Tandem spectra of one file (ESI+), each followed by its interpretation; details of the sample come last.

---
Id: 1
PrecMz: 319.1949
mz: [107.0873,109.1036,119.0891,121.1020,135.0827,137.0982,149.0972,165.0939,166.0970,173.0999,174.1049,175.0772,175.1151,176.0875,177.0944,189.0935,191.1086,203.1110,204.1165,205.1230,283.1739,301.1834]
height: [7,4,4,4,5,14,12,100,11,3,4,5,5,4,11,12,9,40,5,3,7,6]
Likely formula C19H26O4 ([M+H]+, ion C19H27O4+). This scan alone may not settle the call. RT 5.7 min.
Fragment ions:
  107.0873 C8H11+
  135.0827 C9H11O+
  137.0982 C9H13O+
  149.0972 C10H13O+
  165.0939 C10H13O2+
  175.0772 C11H11O2+
  189.0935 C12H13O2+
  191.1086 C12H15O2+
  283.1739 C19H23O2+
  301.1834 C19H25O3+

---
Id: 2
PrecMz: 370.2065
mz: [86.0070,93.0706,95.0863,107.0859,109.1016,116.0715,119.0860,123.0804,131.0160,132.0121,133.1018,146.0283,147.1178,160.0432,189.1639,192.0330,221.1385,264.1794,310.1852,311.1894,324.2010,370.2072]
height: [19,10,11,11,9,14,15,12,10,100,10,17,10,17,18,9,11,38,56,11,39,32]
Likely formula C19H31NO4S ([M+H]+, ion C19H32NO4S+). Class: Carboxylic acids and derivatives. RT 5.7 min.
Fragment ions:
  86.0070 C3H4NS+
  93.0706 C7H9+
  95.0863 C7H11+
  107.0859 C8H11+
  109.1016 C8H13+
  116.0715 C5H10NO2+
  119.0860 C9H11+
  123.0804 C8H11O+
  131.0160 C5H7O2S+
  132.0121 C4H6NO2S+
  133.1018 C10H13+
  146.0283 C5H8NO2S+
  147.1178 C11H15+
  160.0432 C6H10NO2S+
  189.1639 C14H21+
  192.0330 C6H10NO4S+
  310.1852 C17H28NO2S+
  324.2010 C18H30NO2S+
  370.2072 C19H32NO4S+ precursor

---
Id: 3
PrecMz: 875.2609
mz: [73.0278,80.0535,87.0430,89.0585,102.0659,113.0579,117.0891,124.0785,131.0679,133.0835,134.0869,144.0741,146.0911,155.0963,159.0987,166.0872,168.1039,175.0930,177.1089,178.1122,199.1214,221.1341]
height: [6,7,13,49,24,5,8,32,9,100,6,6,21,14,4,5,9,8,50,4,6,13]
By mass alone: 89.0585 C4H9O2+, 87.0430 C4H7O2+, 73.0278 C3H5O2+. Possible markers: 89.0585 (polyethylene glycol unit). No formula scored well. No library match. RT 5.5 min.

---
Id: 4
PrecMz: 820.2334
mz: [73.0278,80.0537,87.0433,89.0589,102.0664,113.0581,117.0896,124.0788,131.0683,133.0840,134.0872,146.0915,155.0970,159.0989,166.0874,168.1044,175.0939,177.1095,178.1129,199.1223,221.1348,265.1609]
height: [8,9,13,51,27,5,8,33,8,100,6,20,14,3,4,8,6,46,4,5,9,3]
By mass alone: 146.0915 C5H12N3O2+, 89.0589 C4H9O2+, 87.0433 C4H7O2+, 73.0278 C3H5O2+. Possible markers: 89.0589 (polyethylene glycol unit). No formula scored well. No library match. RT 5.5 min.

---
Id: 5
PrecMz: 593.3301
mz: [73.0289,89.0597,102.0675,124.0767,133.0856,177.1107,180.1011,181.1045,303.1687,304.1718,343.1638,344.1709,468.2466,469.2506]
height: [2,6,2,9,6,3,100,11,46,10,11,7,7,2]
Likely formula C33H44N4O6 ([M+H]+, ion C33H45N4O6+). This scan alone may not settle the call. RT 5.9 min.
Fragment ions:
  124.0767 C7H10NO+
  468.2466 C27H34NO6+
Candidates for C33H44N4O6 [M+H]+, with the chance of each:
  Urobilinogen, CCC1=C(C)C(Cc2[nH]c(Cc3[nH]c(CC4NC(=O)C(C)=C4CC)c(C)c3CCC(=O)O)c(CCC(=O)O)c2C)NC1=O 41%
  CCC1=C(C)C(Cc2[nH]c(Cc3[nH]c(CC4NC(=O)C(CC)=C4C)c(C)c3CCC(=O)O)c(CCC(=O)O)c2C)NC1=O 5%
  not listed 54%

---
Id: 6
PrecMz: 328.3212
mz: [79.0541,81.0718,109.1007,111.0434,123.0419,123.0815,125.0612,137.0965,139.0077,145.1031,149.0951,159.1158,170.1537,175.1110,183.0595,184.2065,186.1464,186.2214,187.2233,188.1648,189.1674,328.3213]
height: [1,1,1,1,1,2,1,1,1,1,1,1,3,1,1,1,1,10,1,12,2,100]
Likely formula C20H42NO2 ([M]+, ion C20H42NO2+). RT 5.9 min.
Fragment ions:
  79.0541 C6H7+
  81.0718 C6H9+
  109.1007 C8H13+
  123.0815 C8H11O+
  137.0965 C9H13O+
  170.1537 C10H20NO+
  184.2065 C12H26N+
  186.2214 C12H28N+
  188.1648 C10H22NO2+
  328.3213 C20H42NO2+ precursor
Candidates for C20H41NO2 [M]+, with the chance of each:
  8-[decyl(dimethyl)azaniumyl]octanoate, CCCCCCCCCC[N+](C)(C)CCCCCCCC(=O)[O-] 18%
  not listed 82%

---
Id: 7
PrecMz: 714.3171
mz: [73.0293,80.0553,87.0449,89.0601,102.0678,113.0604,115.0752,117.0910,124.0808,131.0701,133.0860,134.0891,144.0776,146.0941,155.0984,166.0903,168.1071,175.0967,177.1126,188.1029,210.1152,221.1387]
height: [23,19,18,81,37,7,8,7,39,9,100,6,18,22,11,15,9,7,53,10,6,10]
By mass alone: 89.0601 C4H9O2+, 87.0449 C4H7O2+, 73.0293 C3H5O2+. Possible markers: 89.0601 (polyethylene glycol unit). No formula scored well. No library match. RT 5.8 min.

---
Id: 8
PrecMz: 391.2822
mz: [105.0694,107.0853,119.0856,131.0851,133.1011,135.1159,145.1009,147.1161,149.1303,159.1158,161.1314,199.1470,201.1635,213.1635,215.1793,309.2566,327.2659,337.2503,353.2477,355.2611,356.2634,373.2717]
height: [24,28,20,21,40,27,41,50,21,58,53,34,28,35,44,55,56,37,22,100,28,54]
Composition C24H39O4+; not identified further. Class: Steroids and steroid derivatives. RT 6.0 min.
Fragment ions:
  105.0694 C8H9+
  107.0853 C8H11+
  119.0856 C9H11+
  131.0851 C10H11+
  133.1011 C10H13+
  135.1159 C10H15+
  145.1009 C11H13+
  147.1161 C11H15+
  201.1635 C15H21+
  213.1635 C16H21+
  215.1793 C16H23+
  309.2566 C23H33+
  373.2717 C24H37O3+

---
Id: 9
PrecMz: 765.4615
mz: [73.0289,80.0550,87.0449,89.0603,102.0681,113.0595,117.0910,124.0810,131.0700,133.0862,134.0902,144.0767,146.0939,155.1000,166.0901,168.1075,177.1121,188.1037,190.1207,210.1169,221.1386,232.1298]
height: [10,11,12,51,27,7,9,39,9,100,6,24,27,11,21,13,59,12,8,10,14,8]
By mass alone: 89.0603 C4H9O2+, 87.0449 C4H7O2+, 73.0289 C3H5O2+. Possible markers: 89.0603 (polyethylene glycol unit). No formula scored well. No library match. RT 5.8 min.

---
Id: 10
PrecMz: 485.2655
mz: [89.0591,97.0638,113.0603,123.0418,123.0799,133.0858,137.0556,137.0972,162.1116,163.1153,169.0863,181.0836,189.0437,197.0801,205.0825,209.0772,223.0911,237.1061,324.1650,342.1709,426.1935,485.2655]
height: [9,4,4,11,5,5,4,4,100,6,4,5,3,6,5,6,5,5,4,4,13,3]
Precursor loses C3H9N to 426.1935. By mass alone: 89.0591 C4H9O2+. No formula scored well. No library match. RT 5.9 min.

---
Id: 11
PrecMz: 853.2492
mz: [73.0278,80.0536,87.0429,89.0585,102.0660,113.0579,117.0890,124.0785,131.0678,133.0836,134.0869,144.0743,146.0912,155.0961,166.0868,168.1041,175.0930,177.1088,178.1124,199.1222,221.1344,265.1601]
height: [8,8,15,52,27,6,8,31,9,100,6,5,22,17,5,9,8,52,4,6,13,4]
By mass alone: 89.0585 C4H9O2+, 87.0429 C4H7O2+, 73.0278 C3H5O2+. Possible markers: 89.0585 (polyethylene glycol unit). No formula scored well. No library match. RT 5.5 min.

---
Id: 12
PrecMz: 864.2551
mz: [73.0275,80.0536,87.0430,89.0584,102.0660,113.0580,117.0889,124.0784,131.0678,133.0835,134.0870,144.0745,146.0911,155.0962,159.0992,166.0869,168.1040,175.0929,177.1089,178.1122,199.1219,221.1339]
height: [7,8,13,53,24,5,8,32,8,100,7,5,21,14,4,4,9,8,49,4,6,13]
By mass alone: 89.0584 C4H9O2+, 87.0430 C4H7O2+, 73.0275 C3H5O2+. Possible markers: 89.0584 (polyethylene glycol unit). No formula scored well. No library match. RT 5.5 min.

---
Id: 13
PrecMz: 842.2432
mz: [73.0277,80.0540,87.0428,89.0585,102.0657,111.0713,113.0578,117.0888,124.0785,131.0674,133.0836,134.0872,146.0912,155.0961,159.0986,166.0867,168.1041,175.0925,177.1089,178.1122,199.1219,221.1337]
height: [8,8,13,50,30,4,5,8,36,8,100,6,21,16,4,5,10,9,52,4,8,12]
By mass alone: 89.0585 C4H9O2+, 87.0428 C4H7O2+, 73.0277 C3H5O2+. Possible markers: 89.0585 (polyethylene glycol unit). No formula scored well. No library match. RT 5.5 min.

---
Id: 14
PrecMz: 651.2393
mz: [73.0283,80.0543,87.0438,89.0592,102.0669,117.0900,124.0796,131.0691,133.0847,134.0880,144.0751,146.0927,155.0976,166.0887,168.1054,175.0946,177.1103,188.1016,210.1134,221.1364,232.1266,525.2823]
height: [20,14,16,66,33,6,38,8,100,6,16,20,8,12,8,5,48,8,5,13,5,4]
By mass alone: 89.0592 C4H9O2+, 87.0438 C4H7O2+, 73.0283 C3H5O2+. Possible markers: 89.0592 (polyethylene glycol unit). No formula scored well. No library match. RT 5.6 min.

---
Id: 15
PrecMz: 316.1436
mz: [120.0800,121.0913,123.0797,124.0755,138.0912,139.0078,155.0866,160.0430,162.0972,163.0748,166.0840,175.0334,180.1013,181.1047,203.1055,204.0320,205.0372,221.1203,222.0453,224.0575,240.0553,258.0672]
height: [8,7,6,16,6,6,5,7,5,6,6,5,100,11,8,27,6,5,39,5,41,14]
Reads as calcium adduct ion (CaC13H26NO5+). RT 5.8 min.

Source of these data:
Organism: Homo sapiens
Mass spectrometer: maXis
Extract: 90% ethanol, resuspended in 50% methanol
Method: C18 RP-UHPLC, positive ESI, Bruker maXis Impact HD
Material: feces (swab extract)
Study: feeding study
Tags: human, fecal, swab wash test
